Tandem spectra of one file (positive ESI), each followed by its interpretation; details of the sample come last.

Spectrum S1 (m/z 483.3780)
95.087:5[C7H11+] 109.101:4[C8H13+] 135.116:4 149.132:3 175.147:8 187.144:4 191.183:4 195.173:8[C13H23O+] 215.177:6[C16H23+] 241.193:6[C18H25+] 301.216:13[C20H29O2+ (C12H22O lost)] 301.255:4[C21H33O+ (C11H18O2 lost)] 341.245:4[C23H33O2+ (C9H18O lost)] 405.354:7[C30H45+ (C2H6O3 lost)] 423.357:11[C30H47O+ (C2H4O2 lost)] 465.377:21[C32H49O2+ (H2O lost)] 466.375:9 483.384:100[C32H51O3+ (precursor)]
Result: C32H51O3+; most likely C32H50O3 as [M+H]+. No structure assigned. This scan alone may not settle the call. Confidence 0.85. tR 863 s.

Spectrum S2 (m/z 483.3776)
95.088:4 107.086:6[C8H11+] 123.118:5 173.130:4[C13H17+] 175.149:8 195.176:8[C13H23O+] 215.179:7[C16H23+] 217.193:6[C16H25+] 241.200:4 257.188:7[C18H25O+] 281.224:5[C21H29+] 301.214:10[C20H29O2+ (C12H22O lost)] 341.246:5[C23H33O2+ (C9H18O lost)] 405.348:12[C30H45+ (C2H6O3 lost)] 423.361:13[C30H47O+ (C2H4O2 lost)] 465.370:21[C32H49O2+ (H2O lost)] 466.375:7 483.383:100[C32H51O3+ (precursor)]
Result: C32H51O3+; most likely C32H50O3 as [M+H]+. No structure assigned. This scan alone may not settle the call. Confidence 0.80. tR 864 s.

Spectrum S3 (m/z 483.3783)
95.086:4[C7H11+] 107.086:5[C8H11+] 121.101:4 147.118:3[C11H15+] 175.148:6 177.164:4[C13H21+] 195.174:7[C13H23O+] 215.177:6[C16H23+] 241.194:4[C18H25+] 257.188:4[C18H25O+] 281.223:5[C21H29+] 301.212:11[C20H29O2+ (C12H22O lost)] 405.350:10[C30H45+ (C2H6O3 lost)] 423.361:12[C30H47O+ (C2H4O2 lost)] 424.367:4 465.372:21[C32H49O2+ (H2O lost)] 466.374:8 483.384:100[C32H51O3+ (precursor)]
Result: C32H51O3+; most likely C32H50O3 as [M+H]+. No structure assigned. This scan alone may not settle the call. Confidence 0.85. tR 864 s.

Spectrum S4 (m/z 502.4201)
95.086:28[C7H11+] 109.101:21[C8H13+] 123.117:19 137.132:43[C10H17+] 163.146:24 175.148:21 191.142:21[C13H19O+] 193.158:24[C13H21O+] 301.254:21[C21H33O+] 423.356:26 424.362:19 425.377:82[C30H49O+ (C2H7NO2 lost)] 426.380:23 441.296:25 465.370:26 483.382:100 484.385:58 485.396:42[C32H53O3+ (NH3 lost)]
Result: C32H56NO3+; most likely C32H52O3 as [M+NH4]+. No structure assigned. This scan alone may not settle the call. Confidence 0.81. tR 865 s.

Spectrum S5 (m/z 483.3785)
95.087:5[C7H11+] 109.102:5[C8H13+] 123.115:6 135.116:6 147.117:6[C11H15+] 161.132:5 175.145:11 195.173:6[C13H23O+] 215.178:9[C16H23+] 241.193:5[C18H25+] 247.205:5[C17H27O+] 257.189:7[C18H25O+] 301.215:12[C20H29O2+ (C12H22O lost)] 405.351:11[C30H45+ (C2H6O3 lost)] 423.362:14[C30H47O+ (C2H4O2 lost)] 465.369:22[C32H49O2+ (H2O lost)] 466.374:10 483.382:100[C32H51O3+ (precursor)]
Result: Composition C32H51O3+; not identified further. This scan alone may not settle the call. Confidence 0.96. tR 865 s.

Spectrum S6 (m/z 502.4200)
95.087:32[C7H11+] 109.101:36[C8H13+] 123.117:29 137.132:77[C10H17+] 149.132:27 151.147:30[C11H19+] 163.148:26 175.148:28 191.142:32[C13H19O+] 193.158:41[C13H21O+] 275.236:21[C19H31O+] 301.253:21[C21H33O+] 425.377:100[C30H49O+ (C2H7NO2 lost)] 426.377:33[C29H48NO+ (C3H8O2 lost)] 467.386:27[C32H51O2+ (H2O + NH3 lost)] 483.381:41 484.385:19 485.399:45[C32H53O3+ (NH3 lost)]
Result: Composition C32H56NO3+; not identified further. This scan alone may not settle the call. Confidence 0.92. tR 866 s.

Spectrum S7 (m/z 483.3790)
95.085:9[C7H11+] 109.101:10[C8H13+] 121.100:9 123.117:9 149.132:9 161.131:9 163.147:8 173.131:8[C13H17+] 175.146:14 189.162:7[C14H21+] 195.176:9[C13H23O+] 247.205:12[C17H27O+] 405.349:11[C30H45+ (C2H6O3 lost)] 423.363:12[C30H47O+ (C2H4O2 lost)] 424.363:8 465.370:29[C32H49O2+ (H2O lost)] 466.374:10 483.382:100[C32H51O3+ (precursor)]
Result: Composition C32H51O3+; not identified further. This scan alone may not settle the call. Confidence 0.97. tR 866 s.

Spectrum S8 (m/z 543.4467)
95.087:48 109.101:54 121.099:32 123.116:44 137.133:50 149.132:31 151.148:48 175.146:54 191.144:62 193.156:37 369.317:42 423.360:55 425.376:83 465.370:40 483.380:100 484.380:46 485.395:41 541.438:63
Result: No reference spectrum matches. Formula: undetermined. Fragments with one fitting formula: 137.133 C10H17+, 95.087 C7H11+. tR 867 s.

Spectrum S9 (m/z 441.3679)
81.072:18 95.087:28[C7H11+] 109.101:20[C8H13+] 121.101:22 123.118:22 137.132:16[C10H17+] 147.117:15[C11H15+] 149.133:44 163.148:27 167.070:15 175.148:35 177.163:20[C13H21+] 221.117:15 273.257:17[C20H33+ (C10H16O2 lost)] 411.324:21[C28H43O2+ (C2H6 lost)] 423.361:46[C30H47O+ (H2O lost)] 439.319:100 441.372:75[C30H49O2+ (precursor)]
Result: Best ion formula, uncertain: C30H49O2+. This scan alone may not settle the call. Confidence 0.89. tR 868 s.
Ranked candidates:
- Protopanaxatriol, CC(C)=CCCC(C)(O)C1CCC2(C)C1C(O)CC1C3(C)CCC(O)C(C)(C)C3C(O)CC12C as [M+H-2H2O]+ 0.30
- Betulinaldehyde, C=C(C)C1CCC2(C=O)CCC3(C)C(CCC4C5(C)CCC(O)C(C)(C)C5CCC43C)C12 as [M+H]+ 0.04
- other 0.66

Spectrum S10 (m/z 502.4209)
95.087:41[C7H11+] 109.102:35[C8H13+] 123.117:33 137.132:84[C10H17+] 149.132:28 151.148:38[C11H19+] 163.147:25 173.132:20[C13H17+] 175.147:39 177.126:22[C12H17O+] 191.143:48[C13H19O+] 193.158:49[C13H21O+] 275.236:24[C19H31O+] 301.251:27[C21H33O+] 425.377:100[C30H49O+ (C2H7NO2 lost)] 426.381:38 467.388:28[C32H51O2+ (H2O + NH3 lost)] 485.399:47[C32H53O3+ (NH3 lost)]
Result: C32H56NO3+; most likely C32H52O3 as [M+NH4]+. No structure assigned. This scan alone may not settle the call. Confidence 0.88. tR 868 s.

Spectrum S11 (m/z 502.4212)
95.086:33[C7H11+] 109.102:33[C8H13+] 123.117:31 137.132:77[C10H17+] 149.132:24 151.148:33[C11H19+] 163.147:26 175.147:34 177.126:22[C12H17O+] 191.142:43[C13H19O+] 193.158:46[C13H21O+] 275.235:23[C19H31O+] 301.251:23[C21H33O+] 425.377:100[C30H49O+ (C2H7NO2 lost)] 426.380:37 467.388:28[C32H51O2+ (H2O + NH3 lost)] 485.398:46[C32H53O3+ (NH3 lost)] 486.401:19
Result: C32H56NO3+; most likely C32H52O3 as [M+NH4]+. No structure assigned. This scan alone may not settle the call. Confidence 0.80. tR 870 s.

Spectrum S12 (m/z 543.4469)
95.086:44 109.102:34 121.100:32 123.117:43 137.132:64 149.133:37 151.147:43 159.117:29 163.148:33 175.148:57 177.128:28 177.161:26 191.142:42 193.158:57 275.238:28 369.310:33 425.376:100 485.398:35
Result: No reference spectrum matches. Tentative formulas, best first: C35H59O4+ 0.09. Fragments with one fitting formula: 109.102 C8H13+, 95.086 C7H11+. tR 870 s.

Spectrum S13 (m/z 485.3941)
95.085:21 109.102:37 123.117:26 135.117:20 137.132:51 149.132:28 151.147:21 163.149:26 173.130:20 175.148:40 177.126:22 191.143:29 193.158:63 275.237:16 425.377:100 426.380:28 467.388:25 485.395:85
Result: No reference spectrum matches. Tentative formulas, best first: C27H53N2O5+ 0.44; C32H53O3+ 0.14. Fragments with one fitting formula: 109.102 C8H13+. tR 871 s.

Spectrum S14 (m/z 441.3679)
95.086:22[C7H11+] 107.084:11[C8H11+] 109.101:21[C8H13+] 121.101:20 123.115:17 135.115:15 147.118:18[C11H15+] 149.133:27 161.133:11 163.148:39 175.147:23 177.162:16[C13H21+] 203.182:11 235.167:12[C15H23O2+] 273.254:14[C20H33+ (C10H16O2 lost)] 423.359:32[C30H47O+ (H2O lost)] 439.319:34 441.373:100[C30H49O2+ (precursor)]
Result: Composition C30H49O2+; not identified further. This scan alone may not settle the call. Confidence 0.92. tR 871 s.
Ranked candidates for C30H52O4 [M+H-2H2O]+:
- Protopanaxatriol, CC(C)=CCCC(C)(O)C1CCC2(C)C1C(O)CC1C3(C)CCC(O)C(C)(C)C3C(O)CC12C 0.27
- other 0.73

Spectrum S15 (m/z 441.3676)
95.086:8[C7H11+] 109.101:13[C8H13+] 121.102:13 123.115:9 147.116:14[C11H15+] 149.132:22 159.116:8[C12H15+] 161.129:8 163.146:21 175.147:22 177.163:15[C13H21+] 191.177:8 235.168:10[C15H23O2+] 395.367:10[C29H47+ (CH2O2 lost)] 423.361:33[C30H47O+ (H2O lost)] 424.362:14 439.316:11 441.371:100[C30H49O2+ (precursor)]
Result: C30H49O2+; most likely C30H48O2 as [M+H]+. No structure assigned. This scan alone may not settle the call. Confidence 0.79. tR 872 s.

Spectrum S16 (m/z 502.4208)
95.087:31[C7H11+] 109.102:33[C8H13+] 123.116:28 137.132:66[C10H17+] 149.132:27 151.147:31[C11H19+] 163.146:23 173.132:19[C13H17+] 175.147:35 177.127:19[C12H17O+] 191.142:43[C13H19O+] 193.157:41[C13H21O+] 275.236:18[C19H31O+] 301.251:22[C21H33O+] 425.375:100[C30H49O+ (C2H7NO2 lost)] 426.380:32 467.387:23[C32H51O2+ (H2O + NH3 lost)] 485.397:40[C32H53O3+ (NH3 lost)]
Result: Best ion formula, uncertain: C32H56NO3+. This ion alone may not settle the call. Confidence 0.63. tR 872 s.

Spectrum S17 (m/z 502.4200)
95.087:32[C7H11+] 109.101:36[C8H13+] 123.117:33 137.132:91[C10H17+] 149.131:34 151.147:33[C11H19+] 163.147:33 175.147:25 177.127:24[C12H17O+] 191.140:27 193.156:29[C13H21O+] 257.222:26 407.364:37[C30H47+ (C2H9NO3 lost)] 425.375:100[C30H49O+ (C2H7NO2 lost)] 426.379:29 441.297:28 467.380:24 485.392:44
Result: Best ion formula, uncertain: C32H56NO3+. This ion alone may not settle the call. Confidence 0.79. tR 873 s.

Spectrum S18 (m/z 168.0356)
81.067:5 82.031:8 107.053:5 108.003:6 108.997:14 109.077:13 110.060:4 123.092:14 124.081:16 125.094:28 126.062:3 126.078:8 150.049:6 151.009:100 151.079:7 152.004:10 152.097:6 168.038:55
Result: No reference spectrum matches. Formula: undetermined. Losses from the precursor: NH3 to 151.009. tR 873 s.

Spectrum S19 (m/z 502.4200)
109.100:60[C8H13+] 135.116:52 137.132:77[C10H17+] 149.132:32 151.150:36 163.148:66 175.146:32 177.161:57[C13H21+] 189.162:38[C14H21+] 193.156:39 271.237:36 407.363:82[C30H47+ (C2H9NO3 lost)] 425.378:82[C30H49O+ (C2H7NO2 lost)] 426.385:45 441.295:100 442.302:32 467.383:33[C32H51O2+ (H2O + NH3 lost)] 485.398:34[C32H53O3+ (NH3 lost)]
Result: Best ion formula, uncertain: C32H56NO3+. This ion alone may not settle the call. Confidence 0.83. tR 874 s.

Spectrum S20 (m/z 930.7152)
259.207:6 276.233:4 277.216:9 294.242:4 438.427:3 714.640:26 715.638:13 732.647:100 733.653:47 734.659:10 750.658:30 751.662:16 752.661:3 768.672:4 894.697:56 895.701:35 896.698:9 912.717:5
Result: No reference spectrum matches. Formula: undetermined. Losses from the precursor: 2 H2O to 894.697, C6H12O6 to 750.658. tR 880 s.

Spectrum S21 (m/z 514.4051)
109.065:5[C7H9O+] 153.055:2 181.049:49[C9H9O4+] 182.051:6 199.059:32[C9H11O5+] 200.062:2 255.122:100[C13H19O5+] 256.125:16 367.245:12 368.244:3 455.390:8 456.387:2 497.384:8[C29H53O6+ (NH3 lost)] 498.385:2
Result: C29H56NO6+; most likely C29H52O6 as [M+NH4]+. No structure assigned. Likely class: Fatty Acyls. Confidence 0.83. tR 882 s.

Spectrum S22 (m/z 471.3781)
109.102:15[C8H13+] 147.116:47[C11H15+] 149.132:27 159.117:19[C12H15+] 161.131:16 173.131:18[C13H17+] 175.148:41 189.126:25[C13H17O+] 191.142:29[C13H19O+] 193.195:17[C14H25+] 207.209:54[C15H27+] 383.366:36[C28H47+ (C3H4O3 lost)] 393.350:45[C29H45+ (C2H6O3 lost)] 394.355:17 411.361:100[C29H47O+ (C2H4O2 lost)] 412.363:37 453.372:25[C31H49O2+ (H2O lost)] 471.382:40[C31H51O3+ (precursor)]
Result: Best ion formula, uncertain: C31H51O3+. Confidence 0.56. tR 884 s.

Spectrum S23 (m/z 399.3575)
95.088:14 109.102:22[C8H13+] 123.117:10 135.117:19 137.131:10[C10H17+] 149.132:40 161.134:13 163.147:60 175.148:14 179.144:11[C12H19O+] 189.164:11[C14H21+] 191.180:24 203.179:11[C15H23+ (C13H24O lost)] 205.195:36[C15H25+ (C13H22O lost)] 217.195:10[C16H25+ (C12H22O lost)] 219.210:11[C16H27+ (C12H20O lost)] 381.351:20[C28H45+ (H2O lost)] 399.361:100[C28H47O+ (precursor)]
Result: Best ion formula, uncertain: C28H47O+. Confidence 0.79. tR 884 s.

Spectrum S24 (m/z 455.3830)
95.085:15[C7H11+] 109.101:8[C8H13+] 111.115:8[C8H15+] 119.087:7[C9H11+] 145.102:7[C11H13+] 161.132:12 173.131:15[C13H17+] 175.148:20 187.149:10[C14H19+] 189.162:20[C14H21+] 201.162:14[C15H21+] 205.194:13[C15H25+] 207.212:7[C15H27+] 301.213:8[C20H29O2+ (C11H22 lost)] 315.302:7[C23H39+ (C8H12O2 lost)] 395.367:73[C29H47+ (C2H4O2 lost)] 396.366:23 455.387:100[C31H51O2+ (precursor)]
Result: Best ion formula, uncertain: C31H51O2+. This scan alone may not settle the call. Confidence 0.78. tR 884 s.

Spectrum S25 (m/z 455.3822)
95.086:13[C7H11+] 109.101:9[C8H13+] 121.102:6 123.116:8 133.100:7[C10H13+] 145.102:6[C11H13+] 161.134:8 173.131:19[C13H17+] 175.146:20 187.147:8[C14H19+] 189.162:16[C14H21+] 215.179:6[C16H23+] 255.212:7[C19H27+] 287.279:5 313.285:6[C23H37+ (C8H14O2 lost)] 395.366:70[C29H47+ (C2H4O2 lost)] 396.368:18 455.387:100[C31H51O2+ (precursor)]
Result: Composition C31H51O2+; not identified further. This scan alone may not settle the call. Confidence 0.91. tR 886 s.

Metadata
Source given for the study: eudicotyledons
MS platform: Maxis II q-TOF
Preparation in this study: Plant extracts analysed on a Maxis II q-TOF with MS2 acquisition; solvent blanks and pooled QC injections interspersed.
Study design: Untargeted LC-MS/MS profiling of various Euphorbia species and plant parts (stems, trunks, pools) with QC and solvent blank runs. The design compares species, with no intervention.
Title: Various plant parts
Tags: Euphorbia, LC-MS
Repository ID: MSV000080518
